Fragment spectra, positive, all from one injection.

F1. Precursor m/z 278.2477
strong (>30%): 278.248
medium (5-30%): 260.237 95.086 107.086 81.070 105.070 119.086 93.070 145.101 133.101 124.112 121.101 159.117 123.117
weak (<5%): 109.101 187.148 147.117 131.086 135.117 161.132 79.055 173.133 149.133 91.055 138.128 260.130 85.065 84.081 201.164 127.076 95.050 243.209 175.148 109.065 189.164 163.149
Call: Likely formula C18H31NO ([M+H]+, ion C18H32NO+). Confidence 0.82. Eluted at 7.5 min.
Annotated peaks: 79.055 = C6H7+; 81.070 = C6H9+; 84.081 = C5H10N+; 85.065 = C5H9O+; 91.055 = C7H7+; 93.070 = C7H9+; 95.050 = C6H7O+; 95.086 = C7H11+; 105.070 = C8H9+; 107.086 = C8H11+; 109.065 = C7H9O+; 109.101 = C8H13+; 119.086 = C9H11+; 121.101 = C9H13+; 123.117 = C9H15+; 124.112 = C8H14N+; 131.086 = C10H11+; 133.101 = C10H13+; 135.117 = C10H15+; 138.128 = C9H16N+; 145.101 = C11H13+; 147.117 = C11H15+; 149.133 = C11H17+; 161.132 = C12H17+; 163.149 = C12H19+; 175.148 = C13H19+; 189.164 = C14H21+; 201.164 = C15H21+; 260.237 = C18H30N+; 278.248 = C18H32NO+ (precursor)

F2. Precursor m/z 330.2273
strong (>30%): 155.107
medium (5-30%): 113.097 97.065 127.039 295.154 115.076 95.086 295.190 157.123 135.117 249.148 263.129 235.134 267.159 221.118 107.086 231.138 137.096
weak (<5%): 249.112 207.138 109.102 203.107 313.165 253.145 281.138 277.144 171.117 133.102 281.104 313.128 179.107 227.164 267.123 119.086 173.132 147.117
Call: Low-mass fragments fit 157.123 C9H17O2+, 137.096 C9H13O+, 135.117 C10H15+, 127.039 C6H7O3+, 115.076 C6H11O2+, 113.097 C7H13O+, 107.086 C8H11+, 97.065 C6H9O+, 95.086 C7H11+. Tentative formulas, best first: C17H32NO5+ (score 0.27, explains 57%). Eluted at 7.8 min.

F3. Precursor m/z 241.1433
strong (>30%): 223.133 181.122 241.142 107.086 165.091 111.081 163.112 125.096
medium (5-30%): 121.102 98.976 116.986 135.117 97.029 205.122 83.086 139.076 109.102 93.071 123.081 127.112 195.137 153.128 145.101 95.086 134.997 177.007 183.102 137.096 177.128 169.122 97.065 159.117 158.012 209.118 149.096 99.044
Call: Precursor loses H2O to 223.133, 2 H2O to 205.122, C2H4O2 to 181.122, C5H8O4 to 109.102. Low-mass fragments fit 163.112 C11H15O+, 153.128 C10H17O+, 149.096 C10H13O+, 137.096 C9H13O+, 135.117 C10H15+, 127.112 C8H15O+, 125.096 C8H13O+, 123.081 C8H11O+, 121.102 C9H13+, 111.081 C7H11O+, 109.102 C8H13+, 107.086 C8H11+, 99.044 C5H7O2+, 97.065 C6H9O+, 97.029 C5H5O2+, 95.086 C7H11+, 93.071 C7H9+, 83.086 C6H11+. Eluted at 8.4 min.

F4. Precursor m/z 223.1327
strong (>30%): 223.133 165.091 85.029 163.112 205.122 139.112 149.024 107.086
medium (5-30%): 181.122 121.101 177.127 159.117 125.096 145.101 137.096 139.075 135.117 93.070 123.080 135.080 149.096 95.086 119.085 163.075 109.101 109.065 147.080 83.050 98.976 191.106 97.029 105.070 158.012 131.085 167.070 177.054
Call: Likely formula C13H18O3 ([M+H]+, ion C13H19O3+). Confidence 0.86. Eluted at 8.4 min.
Annotated peaks: 83.050 = C5H7O+; 85.029 = C4H5O2+; 93.070 = C7H9+; 95.086 = C7H11+; 97.029 = C5H5O2+; 105.070 = C8H9+; 107.086 = C8H11+; 109.065 = C7H9O+; 109.101 = C8H13+; 119.085 = C9H11+; 121.101 = C9H13+; 123.080 = C8H11O+; 125.096 = C8H13O+; 131.085 = C10H11+; 135.080 = C9H11O+; 135.117 = C10H15+; 137.096 = C9H13O+; 139.075 = C8H11O2+; 139.112 = C9H15O+; 145.101 = C11H13+; 147.080 = C10H11O+; 149.096 = C10H13O+; 159.117 = C12H15+; 163.075 = C10H11O2+; 163.112 = C11H15O+; 165.091 = C10H13O2+; 167.070 = C9H11O3+; 181.122 = C11H17O2+; 205.122 = C13H17O2+; 223.133 = C13H19O3+ (precursor)

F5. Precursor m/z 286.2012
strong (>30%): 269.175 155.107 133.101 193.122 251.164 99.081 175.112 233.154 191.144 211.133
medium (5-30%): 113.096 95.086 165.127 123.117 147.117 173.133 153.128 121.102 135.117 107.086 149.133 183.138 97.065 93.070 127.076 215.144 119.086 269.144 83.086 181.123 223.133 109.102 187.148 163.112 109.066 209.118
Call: Likely formula C15H24O4 ([M+NH4]+, ion C15H28NO4+). Confidence 0.99. Eluted at 8.7 min.
Annotated peaks: 83.086 = C6H11+; 93.070 = C7H9+; 95.086 = C7H11+; 97.065 = C6H9O+; 99.081 = C6H11O+; 107.086 = C8H11+; 109.066 = C7H9O+; 109.102 = C8H13+; 113.096 = C7H13O+; 119.086 = C9H11+; 121.102 = C9H13+; 123.117 = C9H15+; 127.076 = C7H11O2+; 133.101 = C10H13+; 135.117 = C10H15+; 147.117 = C11H15+; 149.133 = C11H17+; 153.128 = C10H17O+; 155.107 = C9H15O2+; 165.127 = C11H17O+; 173.133 = C13H17+; 175.112 = C12H15O+; 181.123 = C11H17O2+; 183.138 = C11H19O2+; 187.148 = C14H19+; 191.144 = C13H19O+; 193.122 = C12H17O2+; 209.118 = C12H17O3+; 211.133 = C12H19O3+; 215.144 = C15H19O+; 223.133 = C13H19O3+; 233.154 = C15H21O2+; 251.164 = C15H23O3+

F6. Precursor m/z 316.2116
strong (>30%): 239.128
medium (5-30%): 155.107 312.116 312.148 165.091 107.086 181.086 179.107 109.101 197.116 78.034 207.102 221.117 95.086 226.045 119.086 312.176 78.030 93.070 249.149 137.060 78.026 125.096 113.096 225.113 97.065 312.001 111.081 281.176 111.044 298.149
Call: Ion formula probably C16H30NO5+. Confidence 0.84. Eluted at 9.0 min.
Chance of each structure for C16H26O5 [M+NH4]+: Artemether, COC1OC2OC3(C)CCC4C(C)CCC(C1C)C24OO3, p=26%; COC1OC(OC(C)=O)C23OCCC2C(C)CCC3C1C, p=5%; something else, p=69%
Annotated peaks: 78.034 = C5H4N+; 93.070 = C7H9+; 95.086 = C7H11+; 97.065 = C6H9O+; 107.086 = C8H11+; 109.101 = C8H13+; 111.044 = C6H7O2+; 111.081 = C7H11O+; 113.096 = C7H13O+; 119.086 = C9H11+; 125.096 = C8H13O+; 137.060 = C8H9O2+; 155.107 = C9H15O2+; 165.091 = C10H13O2+; 221.117 = C13H17O3+; 239.128 = C13H19O4+; 249.149 = C15H21O3+; 281.176 = C16H25O4+

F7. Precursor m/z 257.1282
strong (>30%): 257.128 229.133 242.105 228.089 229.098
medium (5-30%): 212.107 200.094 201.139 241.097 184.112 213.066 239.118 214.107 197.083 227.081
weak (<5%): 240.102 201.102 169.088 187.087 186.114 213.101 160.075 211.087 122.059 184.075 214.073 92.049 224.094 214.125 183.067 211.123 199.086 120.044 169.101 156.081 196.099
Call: Ion formula C15H17N2O2+; adduct and structure open. Eluted at 9.0 min.

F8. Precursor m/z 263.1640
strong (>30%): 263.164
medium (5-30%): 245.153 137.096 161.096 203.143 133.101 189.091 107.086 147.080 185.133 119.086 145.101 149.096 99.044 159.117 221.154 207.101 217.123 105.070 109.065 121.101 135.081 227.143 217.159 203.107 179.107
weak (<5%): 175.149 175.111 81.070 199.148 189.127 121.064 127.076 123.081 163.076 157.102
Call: Ion formula C16H23O3+; adduct and structure open. Confidence 1.00. Eluted at 9.4 min.
Annotated peaks: 81.070 = C6H9+; 99.044 = C5H7O2+; 105.070 = C8H9+; 107.086 = C8H11+; 109.065 = C7H9O+; 119.086 = C9H11+; 121.064 = C8H9O+; 121.101 = C9H13+; 123.081 = C8H11O+; 127.076 = C7H11O2+; 133.101 = C10H13+; 135.081 = C9H11O+; 137.096 = C9H13O+; 145.101 = C11H13+; 147.080 = C10H11O+; 149.096 = C10H13O+; 157.102 = C12H13+; 159.117 = C12H15+; 161.096 = C11H13O+; 163.076 = C10H11O2+; 175.149 = C13H19+; 179.107 = C11H15O2+; 185.133 = C14H17+; 189.091 = C12H13O2+; 189.127 = C13H17O+; 199.148 = C15H19+; 203.107 = C13H15O2+; 203.143 = C14H19O+; 217.123 = C14H17O2+; 217.159 = C15H21O+; 221.154 = C14H21O2+; 227.143 = C16H19O+; 263.164 = C16H23O3+ (precursor)

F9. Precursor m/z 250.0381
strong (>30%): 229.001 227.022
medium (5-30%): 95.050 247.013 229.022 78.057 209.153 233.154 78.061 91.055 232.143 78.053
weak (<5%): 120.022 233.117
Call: Low-mass fragments fit 95.050 C6H7O+, 91.055 C7H7+. Eluted at 9.8 min.

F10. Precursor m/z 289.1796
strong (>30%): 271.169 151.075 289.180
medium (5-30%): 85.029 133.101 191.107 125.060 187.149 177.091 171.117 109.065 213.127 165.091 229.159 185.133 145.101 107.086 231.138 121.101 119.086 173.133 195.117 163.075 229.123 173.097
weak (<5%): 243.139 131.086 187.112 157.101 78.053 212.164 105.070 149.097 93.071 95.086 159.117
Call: Ion formula C18H25O3+; adduct and structure open. Confidence 1.00. Eluted at 10.1 min.
Annotated peaks: 85.029 = C4H5O2+; 105.070 = C8H9+; 107.086 = C8H11+; 109.065 = C7H9O+; 119.086 = C9H11+; 121.101 = C9H13+; 125.060 = C7H9O2+; 131.086 = C10H11+; 133.101 = C10H13+; 145.101 = C11H13+; 151.075 = C9H11O2+; 157.101 = C12H13+; 163.075 = C10H11O2+; 165.091 = C10H13O2+; 171.117 = C13H15+; 173.097 = C12H13O+; 173.133 = C13H17+; 177.091 = C11H13O2+; 185.133 = C14H17+; 187.112 = C13H15O+; 187.149 = C14H19+; 191.107 = C12H15O2+; 195.117 = C15H15+; 213.127 = C15H17O+; 229.123 = C15H17O2+; 229.159 = C16H21O+; 231.138 = C15H19O2+; 243.139 = C16H19O2+; 289.180 = C18H25O3+ (precursor)

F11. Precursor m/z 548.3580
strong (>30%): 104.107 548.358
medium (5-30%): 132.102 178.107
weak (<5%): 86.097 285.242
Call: Tentative formulas, best first: C31H50NO7+ (score 0.82, explains 88%). Assuming C31H50NO7+: assigned ions: 178.107 C7H16NO4+, 132.102 C6H14NO2+, 104.107 C5H14NO+. Eluted at 11.3 min.

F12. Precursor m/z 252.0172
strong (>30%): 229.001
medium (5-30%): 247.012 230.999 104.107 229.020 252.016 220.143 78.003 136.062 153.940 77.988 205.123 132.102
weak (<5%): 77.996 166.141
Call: No annotation. Eluted at 11.7 min.

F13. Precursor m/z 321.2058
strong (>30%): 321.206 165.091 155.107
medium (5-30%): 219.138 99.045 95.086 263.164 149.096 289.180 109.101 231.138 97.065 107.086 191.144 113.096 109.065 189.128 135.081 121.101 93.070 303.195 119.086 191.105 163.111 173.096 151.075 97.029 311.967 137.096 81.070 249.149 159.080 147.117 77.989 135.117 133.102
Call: Likely formula C19H28O4 ([M+H]+, ion C19H29O4+). Confidence 0.84. Eluted at 12.0 min.
Annotated peaks: 81.070 = C6H9+; 93.070 = C7H9+; 95.086 = C7H11+; 97.029 = C5H5O2+; 97.065 = C6H9O+; 99.045 = C5H7O2+; 107.086 = C8H11+; 109.065 = C7H9O+; 109.101 = C8H13+; 113.096 = C7H13O+; 119.086 = C9H11+; 121.101 = C9H13+; 133.102 = C10H13+; 135.081 = C9H11O+; 135.117 = C10H15+; 137.096 = C9H13O+; 147.117 = C11H15+; 149.096 = C10H13O+; 151.075 = C9H11O2+; 155.107 = C9H15O2+; 159.080 = C11H11O+; 163.111 = C11H15O+; 165.091 = C10H13O2+; 173.096 = C12H13O+; 189.128 = C13H17O+; 191.144 = C13H19O+; 219.138 = C14H19O2+; 231.138 = C15H19O2+; 249.149 = C15H21O3+; 263.164 = C16H23O3+; 289.180 = C18H25O3+; 321.206 = C19H29O4+ (precursor)

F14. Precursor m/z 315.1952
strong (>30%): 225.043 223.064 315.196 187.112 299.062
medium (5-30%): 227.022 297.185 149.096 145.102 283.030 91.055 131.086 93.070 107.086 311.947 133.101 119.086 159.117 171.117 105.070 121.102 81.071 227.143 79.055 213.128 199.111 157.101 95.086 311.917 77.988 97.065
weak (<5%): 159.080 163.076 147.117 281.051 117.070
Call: Likely formula C20H26O3 ([M+H]+, ion C20H27O3+). Much of the strong signal is not assigned to this ion. Eluted at 12.1 min.

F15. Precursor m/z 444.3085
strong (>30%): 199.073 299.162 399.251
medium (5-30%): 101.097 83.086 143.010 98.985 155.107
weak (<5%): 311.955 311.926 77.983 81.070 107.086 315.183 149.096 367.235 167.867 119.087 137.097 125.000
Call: Likely formula C20H43O7P ([M+NH4]+, ion C20H47NO7P+). Confidence 0.83. Eluted at 12.3 min.
Chance of each structure for C20H43O7P [M+NH4]+: CCCCCCOCCOP(=O)(OCCOCCCC)OCCOCCCC (in silico), p=10%; something else, p=90%
Annotated peaks: 83.086 = C6H11+; 98.985 = H4O4P+; 101.097 = C6H13O+; 143.010 = C2H8O5P+; 155.107 = C9H15O2+; 199.073 = C6H16O5P+; 399.251 = C18H40O7P+

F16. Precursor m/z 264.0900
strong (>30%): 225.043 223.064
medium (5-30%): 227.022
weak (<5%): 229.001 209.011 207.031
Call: Likely siloxane background ion. Confidence 0.95. Eluted at 12.4 min.

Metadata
Source given for the study: environmental samples
Acquired on: Q Exactive
Preparation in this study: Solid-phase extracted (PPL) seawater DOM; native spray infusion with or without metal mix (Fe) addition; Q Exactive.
Run details: material: surface seawater DOM (PPL extract); treatment: metal mix added; method: native electrospray, Q Exactive; setting: California Current Ecosystem surface seawater
Study: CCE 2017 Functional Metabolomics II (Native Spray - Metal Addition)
